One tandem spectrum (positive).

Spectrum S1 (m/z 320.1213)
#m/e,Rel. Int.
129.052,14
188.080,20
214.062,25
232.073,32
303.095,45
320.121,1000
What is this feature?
C13H19N3NaO5+; most likely C13H19N3O5 as [M+Na]+. No structure assigned. A better scan would help confirm this. RT 129 s.
Peaks: 129.052 = C4H10NaO3+ | 188.080 = C8H11N3NaO+ | 214.062 = C11H8N3O2+ | 232.073 = C11H10N3O3+ | 303.095 = C13H16N2NaO5+ | 320.121 = C13H19N3NaO5+ precursor

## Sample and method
Organism: Homo sapiens
Mass spectrometer: Q Exactive
Preparation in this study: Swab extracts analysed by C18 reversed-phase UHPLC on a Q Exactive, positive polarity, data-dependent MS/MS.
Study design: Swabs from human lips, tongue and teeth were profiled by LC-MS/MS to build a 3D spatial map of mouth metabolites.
Method: C18 RP-UHPLC, Q Exactive, positive mode
Material: mouth swab
Title: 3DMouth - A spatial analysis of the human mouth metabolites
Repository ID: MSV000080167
